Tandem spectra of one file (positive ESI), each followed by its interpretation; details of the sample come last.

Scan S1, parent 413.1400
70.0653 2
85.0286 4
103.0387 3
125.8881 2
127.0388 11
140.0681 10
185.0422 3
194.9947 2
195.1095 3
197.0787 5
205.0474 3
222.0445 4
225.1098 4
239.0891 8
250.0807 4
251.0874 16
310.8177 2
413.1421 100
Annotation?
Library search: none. No formula scored well. Neutral losses: C6H10O5 to 251.0874. By mass alone: 103.0387 C4H7O3+, 85.0286 C4H5O2+, 70.0653 C4H8N+. Eluted at 0.5 min.

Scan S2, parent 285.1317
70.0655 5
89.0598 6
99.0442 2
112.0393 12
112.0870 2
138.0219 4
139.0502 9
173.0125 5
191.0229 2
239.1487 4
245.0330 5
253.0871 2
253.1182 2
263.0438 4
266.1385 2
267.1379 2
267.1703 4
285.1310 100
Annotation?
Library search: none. No formula scored well. By mass alone: 139.0502 C6H7N2O2+, 112.0393 C5H6NO2+, 89.0598 C4H9O2+, 70.0655 C4H8N+. Possible markers: 89.0598 (polyethylene glycol unit), 70.0655 (proline immonium). Eluted at 0.6 min.

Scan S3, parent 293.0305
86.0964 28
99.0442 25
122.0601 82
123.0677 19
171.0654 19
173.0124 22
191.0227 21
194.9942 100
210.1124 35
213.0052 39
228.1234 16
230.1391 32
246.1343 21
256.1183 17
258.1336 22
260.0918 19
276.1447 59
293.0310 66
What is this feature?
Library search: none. No formula scored well. By mass alone: 99.0442 C5H7O2+, 86.0964 C5H12N+. Possible markers: 86.0964 (leucine or isoleucine immonium). Eluted at 0.5 min.

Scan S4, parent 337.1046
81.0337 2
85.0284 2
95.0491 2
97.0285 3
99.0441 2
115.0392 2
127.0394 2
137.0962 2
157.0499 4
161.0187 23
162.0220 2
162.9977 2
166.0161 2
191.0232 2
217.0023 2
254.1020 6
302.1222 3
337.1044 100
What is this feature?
Ion formula probably C18H18NaO5+. This scan alone may not settle the call. Eluted at 0.5 min.

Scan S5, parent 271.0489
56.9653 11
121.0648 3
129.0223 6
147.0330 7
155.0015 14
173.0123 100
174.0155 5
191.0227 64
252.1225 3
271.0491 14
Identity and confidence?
Reads as metal adduct ion. Estimated probability 0.67. Eluted at 0.5 min.

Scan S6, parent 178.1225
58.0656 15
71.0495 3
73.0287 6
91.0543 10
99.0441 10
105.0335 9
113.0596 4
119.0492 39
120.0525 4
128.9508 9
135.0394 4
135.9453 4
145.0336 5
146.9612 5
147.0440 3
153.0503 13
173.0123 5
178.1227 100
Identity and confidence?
[M]+ of C11H16NO, probably trimethyl(phenacyl)azanium, C[N+](C)(C)CC(=O)c1ccccc1. Estimated probability 0.72. Eluted at 0.5 min.
Candidates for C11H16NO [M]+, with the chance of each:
  trimethyl(phenacyl)azanium, C[N+](C)(C)CC(=O)c1ccccc1 (0.72)
  other (0.28)
Peak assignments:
  58.0656 C3H8N+ dimethyliminium
  71.0495 C4H7O+
  91.0543 C7H7+ loss of C4H9NO
  105.0335 C7H5O+ benzoyl
  119.0492 C8H7O+ (piece *CC(=O)c1ccccc1)
  178.1227 C11H16NO+ precursor

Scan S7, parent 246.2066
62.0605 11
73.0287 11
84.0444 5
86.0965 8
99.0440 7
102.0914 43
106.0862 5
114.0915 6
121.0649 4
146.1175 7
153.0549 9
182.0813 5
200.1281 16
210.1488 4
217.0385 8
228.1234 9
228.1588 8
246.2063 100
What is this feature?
Ion formula probably C13H28NO3+. Estimated probability 0.59. Eluted at 0.4 min.
Peak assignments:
  62.0605 C2H8NO+
  73.0287 C3H5O2+
  84.0444 C4H6NO+
  86.0965 C5H12N+
  99.0440 C5H7O2+
  102.0914 C5H12NO+
  106.0862 C4H12NO2+
  114.0915 C6H12NO+
  121.0649 C8H9O+
  146.1175 C7H16NO2+
  246.2063 C13H28NO3+ precursor

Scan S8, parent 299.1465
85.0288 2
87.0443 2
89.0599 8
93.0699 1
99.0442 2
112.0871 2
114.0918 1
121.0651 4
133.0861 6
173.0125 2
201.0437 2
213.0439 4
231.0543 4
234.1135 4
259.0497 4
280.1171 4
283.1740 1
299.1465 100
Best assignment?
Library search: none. No formula scored well. By mass alone: 133.0861 C6H13O3+, 121.0651 C8H9O+, 114.0918 C6H12NO+, 93.0699 C7H9+, 89.0599 C4H9O2+, 87.0443 C4H7O2+, 85.0288 C4H5O2+. Possible markers: 133.0861 (polyethylene glycol unit), 89.0599 (polyethylene glycol unit). Eluted at 0.6 min.

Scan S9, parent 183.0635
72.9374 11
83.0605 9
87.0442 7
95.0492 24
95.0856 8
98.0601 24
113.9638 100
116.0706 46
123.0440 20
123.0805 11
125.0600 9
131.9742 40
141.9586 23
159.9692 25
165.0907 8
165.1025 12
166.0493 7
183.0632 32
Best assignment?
Ion formula probably C7H12NaO4+. Another ion of the same compound would help confirm this. Much of the strong signal is not assigned to this ion. Eluted at 0.5 min.

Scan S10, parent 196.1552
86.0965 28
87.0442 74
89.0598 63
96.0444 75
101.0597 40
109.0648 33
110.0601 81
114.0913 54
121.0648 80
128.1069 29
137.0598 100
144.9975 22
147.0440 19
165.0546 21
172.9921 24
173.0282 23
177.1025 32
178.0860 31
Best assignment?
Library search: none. No formula scored well. Eluted at 0.4 min.

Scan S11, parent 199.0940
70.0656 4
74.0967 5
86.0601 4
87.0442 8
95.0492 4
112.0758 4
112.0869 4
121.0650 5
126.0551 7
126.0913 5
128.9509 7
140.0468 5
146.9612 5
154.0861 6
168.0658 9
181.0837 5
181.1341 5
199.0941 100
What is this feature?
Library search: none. No formula scored well. Neutral losses: H2O to 181.0837. By mass alone: 87.0442 C4H7O2+, 70.0656 C4H8N+. Possible markers: 70.0656 (proline immonium). Eluted at 0.5 min.

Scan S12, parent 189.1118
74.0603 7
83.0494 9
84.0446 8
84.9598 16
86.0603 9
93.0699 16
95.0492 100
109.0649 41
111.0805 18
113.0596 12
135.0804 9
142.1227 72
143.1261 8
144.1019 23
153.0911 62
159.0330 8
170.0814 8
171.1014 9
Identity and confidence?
Likely formula C9H16O4 ([M+H]+, ion C9H17O4+). Estimated probability 0.81. Eluted at 0.5 min.
Peak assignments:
  83.0494 C5H7O+
  93.0699 C7H9+ loss of C2H8O4
  95.0492 C6H7O+ loss of C3H10O3
  109.0649 C7H9O+ loss of C2H8O3
  111.0805 C7H11O+ loss of C2H6O3
  113.0596 C6H9O2+ loss of C3H8O2
  135.0804 C9H11O+ loss of 3 H2O
  153.0911 C9H13O2+ loss of 2 H2O
  171.1014 C9H15O3+ loss of H2O

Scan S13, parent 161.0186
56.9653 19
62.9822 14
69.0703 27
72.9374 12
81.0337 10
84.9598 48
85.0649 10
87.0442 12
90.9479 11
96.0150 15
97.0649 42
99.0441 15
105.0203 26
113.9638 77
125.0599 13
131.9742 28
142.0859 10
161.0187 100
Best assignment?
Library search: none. No formula scored well. Eluted at 0.5 min.

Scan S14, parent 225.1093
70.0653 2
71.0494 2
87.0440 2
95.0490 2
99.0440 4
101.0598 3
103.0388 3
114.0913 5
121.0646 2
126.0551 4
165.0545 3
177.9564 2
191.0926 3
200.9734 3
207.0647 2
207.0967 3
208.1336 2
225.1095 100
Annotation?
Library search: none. Candidate ion formulas, none certain: C7H17N2O6+ (58% of fragment height). By mass alone: 103.0388 C4H7O3+, 87.0440 C4H7O2+, 71.0494 C4H7O+, 70.0653 C4H8N+. Possible markers: 70.0653 (proline immonium). Eluted at 0.5 min.

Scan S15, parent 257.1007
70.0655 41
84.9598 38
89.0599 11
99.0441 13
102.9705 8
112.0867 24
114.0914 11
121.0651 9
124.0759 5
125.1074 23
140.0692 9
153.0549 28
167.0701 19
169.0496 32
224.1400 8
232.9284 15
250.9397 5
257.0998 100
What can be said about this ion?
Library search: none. No formula scored well. By mass alone: 153.0549 C8H9O3+, 125.1074 C7H13N2+, 121.0651 C8H9O+, 112.0867 C5H10N3+, 89.0599 C4H9O2+, 70.0655 C4H8N+. Possible markers: 89.0599 (polyethylene glycol unit), 70.0655 (proline immonium). Eluted at 0.6 min.

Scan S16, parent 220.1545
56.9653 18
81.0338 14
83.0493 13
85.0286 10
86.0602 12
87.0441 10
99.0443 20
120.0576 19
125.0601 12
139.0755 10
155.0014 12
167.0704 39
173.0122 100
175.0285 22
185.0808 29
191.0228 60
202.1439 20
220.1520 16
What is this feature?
The ion is C10H22NO4+. This scan alone may not settle the call. Much of the strong signal is not assigned to this ion. Eluted at 0.5 min.

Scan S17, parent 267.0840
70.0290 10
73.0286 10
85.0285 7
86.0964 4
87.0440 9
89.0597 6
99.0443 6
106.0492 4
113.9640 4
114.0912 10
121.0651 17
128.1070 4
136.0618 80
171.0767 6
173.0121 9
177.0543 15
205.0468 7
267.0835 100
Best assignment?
Ion formula probably C11H16NaO6+. This scan alone may not settle the call. Eluted at 0.5 min.

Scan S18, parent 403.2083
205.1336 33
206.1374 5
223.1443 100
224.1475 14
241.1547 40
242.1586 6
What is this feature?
Ion formula probably C18H31N2O8+. Another ion of the same compound would help confirm this. Estimated probability 0.70. Eluted at 0.4 min.
Peak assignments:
  205.1336 C12H17N2O+
  223.1443 C12H19N2O2+
  241.1547 C12H21N2O3+

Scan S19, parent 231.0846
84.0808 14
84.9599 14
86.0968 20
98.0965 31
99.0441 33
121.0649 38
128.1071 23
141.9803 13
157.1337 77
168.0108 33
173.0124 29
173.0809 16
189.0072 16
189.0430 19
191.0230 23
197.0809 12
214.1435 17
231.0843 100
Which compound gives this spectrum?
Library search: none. No formula scored well. By mass alone: 84.0808 C5H10N+. Possible markers: 84.0808 (lysine or pipecolate immonium). Eluted at 0.5 min.

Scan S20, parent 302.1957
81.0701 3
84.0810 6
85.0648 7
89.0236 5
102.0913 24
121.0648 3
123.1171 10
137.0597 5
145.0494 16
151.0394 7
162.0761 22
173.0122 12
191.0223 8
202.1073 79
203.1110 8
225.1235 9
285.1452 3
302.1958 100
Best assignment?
Ion formula probably C15H28NO5+. Estimated probability 0.56. Eluted at 0.6 min.
Candidates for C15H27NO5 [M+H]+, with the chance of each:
  CC1(C)CC(O)CC(C)(C)N1CCOC(=O)CCC(=O)O (0.22)
  CC1(C)CC(O)CC(C)(C)N1CCOC(=O)CCOC=O (0.08)
  other (0.70)
Peak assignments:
  84.0810 C5H10N+
  85.0648 C5H9O+
  89.0236 C3H5O3+
  102.0913 C5H12NO+
  123.1171 C9H15+
  137.0597 C8H9O2+
  145.0494 C6H9O4+
  151.0394 C8H7O3+
  162.0761 C6H12NO4+
  202.1073 C9H16NO4+
  302.1958 C15H28NO5+ precursor

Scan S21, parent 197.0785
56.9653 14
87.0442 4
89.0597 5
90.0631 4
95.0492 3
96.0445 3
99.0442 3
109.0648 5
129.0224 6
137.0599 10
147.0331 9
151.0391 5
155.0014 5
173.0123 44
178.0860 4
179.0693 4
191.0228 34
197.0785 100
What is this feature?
Ion formula probably C8H14NaO4+. This scan alone may not settle the call. Eluted at 0.5 min.

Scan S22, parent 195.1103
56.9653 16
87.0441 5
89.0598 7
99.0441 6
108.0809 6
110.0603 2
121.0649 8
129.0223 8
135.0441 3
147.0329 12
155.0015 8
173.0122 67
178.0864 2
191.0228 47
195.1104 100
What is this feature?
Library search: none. No formula scored well. By mass alone: 89.0598 C4H9O2+, 87.0441 C4H7O2+. Eluted at 0.5 min.

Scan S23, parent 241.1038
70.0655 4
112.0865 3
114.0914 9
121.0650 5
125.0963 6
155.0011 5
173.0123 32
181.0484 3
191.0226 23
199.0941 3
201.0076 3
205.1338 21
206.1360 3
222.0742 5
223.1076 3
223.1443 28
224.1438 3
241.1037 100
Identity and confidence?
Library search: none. No formula scored well. By mass alone: 112.0865 C5H10N3+. Eluted at 0.5 min.

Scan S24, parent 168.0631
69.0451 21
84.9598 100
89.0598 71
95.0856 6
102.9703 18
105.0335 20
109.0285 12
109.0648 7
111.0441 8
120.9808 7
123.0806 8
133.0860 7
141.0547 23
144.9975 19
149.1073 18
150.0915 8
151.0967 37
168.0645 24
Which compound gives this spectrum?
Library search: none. No formula scored well. By mass alone: 89.0598 C4H9O2+. Possible markers: 89.0598 (polyethylene glycol unit). Eluted at 0.4 min.

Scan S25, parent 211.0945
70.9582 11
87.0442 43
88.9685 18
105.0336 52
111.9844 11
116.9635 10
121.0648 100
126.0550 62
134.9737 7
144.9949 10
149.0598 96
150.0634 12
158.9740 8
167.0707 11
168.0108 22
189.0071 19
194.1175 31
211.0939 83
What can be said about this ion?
Ion formula probably C9H16NaO4+. Another ion of the same compound would help confirm this. Eluted at 0.5 min.

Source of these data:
Organism or sample type: Homo sapiens
MS platform: Q Exactive
Study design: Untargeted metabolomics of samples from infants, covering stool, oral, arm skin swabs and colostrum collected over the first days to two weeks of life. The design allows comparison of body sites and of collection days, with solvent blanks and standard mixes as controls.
Time: day 4
Method: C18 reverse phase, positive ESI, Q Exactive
Material: arm skin swab
Extract: ethanol-water (9:1)
